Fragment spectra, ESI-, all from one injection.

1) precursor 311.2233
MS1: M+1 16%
123.0820;59.77[C8H11O-] 197.1190;84.13[C11H17O3-] 293.2136;100.00[C18H29O3- (H2O lost)] 311.2246;53.66[C18H31O4- precursor]
-> C18H31O4-; most likely C18H32O4 as [M-H]-. No structure assigned. Likely class: Fatty Acyls. (p = 0.89). Retention time: 6.1 min.

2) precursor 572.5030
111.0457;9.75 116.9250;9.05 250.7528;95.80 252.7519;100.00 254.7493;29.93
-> Reads as inorganic or metal-containing ion. (p = 0.80). Retention time: 6.2 min.

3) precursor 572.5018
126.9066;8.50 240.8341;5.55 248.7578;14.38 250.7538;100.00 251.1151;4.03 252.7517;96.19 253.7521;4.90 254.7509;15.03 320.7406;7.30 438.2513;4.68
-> Reads as inorganic or metal-containing ion. (p = 0.80). Retention time: 6.2 min.

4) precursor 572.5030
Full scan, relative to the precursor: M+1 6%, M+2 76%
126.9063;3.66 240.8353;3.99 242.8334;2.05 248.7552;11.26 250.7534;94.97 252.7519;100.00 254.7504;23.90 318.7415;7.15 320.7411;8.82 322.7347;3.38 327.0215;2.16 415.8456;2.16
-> Reads as inorganic or metal-containing ion. (p = 0.80). Retention time: 6.2 min.

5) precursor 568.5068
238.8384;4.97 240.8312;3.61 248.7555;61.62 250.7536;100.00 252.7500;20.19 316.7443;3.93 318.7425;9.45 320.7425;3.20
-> Reads as inorganic or metal-containing ion. (p = 0.80). Retention time: 6.2 min.

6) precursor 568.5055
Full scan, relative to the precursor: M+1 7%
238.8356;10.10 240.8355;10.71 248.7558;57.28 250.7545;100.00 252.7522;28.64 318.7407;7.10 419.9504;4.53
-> Reads as inorganic or metal-containing ion. (p = 0.80). Retention time: 6.2 min.

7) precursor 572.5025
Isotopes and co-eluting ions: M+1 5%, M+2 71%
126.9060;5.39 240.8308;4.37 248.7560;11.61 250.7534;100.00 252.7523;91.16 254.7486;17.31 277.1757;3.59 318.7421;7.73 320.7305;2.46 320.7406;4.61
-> Reads as inorganic or metal-containing ion. (p = 0.80). Retention time: 6.2 min.

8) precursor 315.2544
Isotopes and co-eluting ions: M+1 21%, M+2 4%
156.1090;5.66 171.1021;10.47[C9H15O3-] 198.1958;5.52 297.2447;18.66[C18H33O3- (H2O lost)] 313.2383;11.60 315.2547;100.00[C18H35O4- precursor]
-> [M-H]- of C18H36O4; probably 9,10-Dihydroxystearic acid, CCCCCCCCC(O)C(O)CCCCCCCC(=O)O or a near isomer. (p = 0.72). Retention time: 6.4 min.
Possible structures for C18H36O4 [M-H]- (probability): 9,12-dihydroxy stearic acid, CCCCCCC(O)CCC(O)CCCCCCCC(=O)O (26%); 11,12-dihydroxyoctadecanoic acid, CCCCCCC(O)C(O)CCCCCCCCCC(=O)O (6%); 10,11-dihydroxy stearic acid, CCCCCCCC(O)C(O)CCCCCCCCC(=O)O (6%); 9,10-Dihydroxystearic acid, CCCCCCCCC(O)C(O)CCCCCCCC(=O)O (5%); 12,13-dihydroxy stearic acid, CCCCCC(O)C(O)CCCCCCCCCCC(=O)O (5%); something else (52%)

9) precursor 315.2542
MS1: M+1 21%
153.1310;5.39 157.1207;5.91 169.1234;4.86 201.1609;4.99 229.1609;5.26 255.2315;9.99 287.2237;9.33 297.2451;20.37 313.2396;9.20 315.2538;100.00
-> Ion formula C18H35O4-; adduct and structure open. Retention time: 6.4 min.

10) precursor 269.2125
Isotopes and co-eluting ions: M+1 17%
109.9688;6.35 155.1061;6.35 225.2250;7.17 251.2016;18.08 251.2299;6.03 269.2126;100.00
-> Ion formula C16H29O3-; adduct and structure open. Retention time: 6.8 min.

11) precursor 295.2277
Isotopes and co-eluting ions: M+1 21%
195.1367;66.85 222.1573;27.81 277.2173;100.00[C18H29O2- (H2O lost)] 295.2284;94.68[C18H31O3- precursor]
-> A weak lead: FA 18:2;O, C18H32O3, [M-H]-. (p = 0.64). Retention time: 6.8 min.

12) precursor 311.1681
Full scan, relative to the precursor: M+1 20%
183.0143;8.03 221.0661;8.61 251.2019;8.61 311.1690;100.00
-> Ion formula C17H27O3S-; adduct and structure open. This scan alone may not settle the call. Retention time: 6.8 min.

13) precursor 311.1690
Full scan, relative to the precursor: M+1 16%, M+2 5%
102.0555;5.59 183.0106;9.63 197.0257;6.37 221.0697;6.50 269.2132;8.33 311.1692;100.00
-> Best ion formula, uncertain: C17H27O3S-. Retention time: 6.8 min.

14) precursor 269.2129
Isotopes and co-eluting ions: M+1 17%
127.0761;14.75[C7H11O2-] 225.2239;8.65 233.1920;8.65[C16H25O- (2 H2O lost)] 251.2008;12.98[C16H27O2- (H2O lost)] 252.2037;18.91 269.2127;100.00[C16H29O3- precursor]
-> Ion formula C16H29O3-; adduct and structure open. (p = 0.96). Retention time: 6.9 min.

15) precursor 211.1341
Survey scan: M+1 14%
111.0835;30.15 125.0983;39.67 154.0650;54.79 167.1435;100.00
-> Ion formula C12H19O3-; adduct and structure open. This scan alone may not settle the call. Retention time: 6.9 min.

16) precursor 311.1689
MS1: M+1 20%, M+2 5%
170.0041;3.16[C7H6O3S-•] 183.0122;13.49[C8H7O3S-] 240.2332;8.58 311.1680;100.00[C17H27O3S- precursor]
-> C17H27O3S-; most likely C17H28O3S as [M-H]-. No structure assigned. (p = 0.75). Retention time: 6.9 min.
Possible structures for C17H28O3S [M-H]- (probability): 4-undecylbenzenesulfonic acid, CCCCCCCCCCCc1ccc(S(=O)(=O)O)cc1 (26%); 4-undecan-3-ylbenzenesulfonic acid, CCCCCCCCC(CC)c1ccc(S(=O)(=O)O)cc1 (12%); C11-LAS, CCCCCCC(CCCC)c1ccc(S(=O)(=O)O)cc1 (7%); 4-(4,8-dimethylnonyl)benzenesulfonic acid, CC(C)CCCC(C)CCCc1ccc(S(=O)(=O)O)cc1 (3%); something else (52%)

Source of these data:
Source: Asparagopsis taxiformis
Acquired on: Bruker timsTOF
Study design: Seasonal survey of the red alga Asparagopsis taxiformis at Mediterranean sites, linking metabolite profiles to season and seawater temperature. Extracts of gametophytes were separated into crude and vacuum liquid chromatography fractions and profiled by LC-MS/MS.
This injection: material: gametophyte thalli; sampling year: 2021; time: Summer; chromatography: Reversed phase; Phenomenex Kinetex C18 (50 x 2.1mm,1.7um)
Title: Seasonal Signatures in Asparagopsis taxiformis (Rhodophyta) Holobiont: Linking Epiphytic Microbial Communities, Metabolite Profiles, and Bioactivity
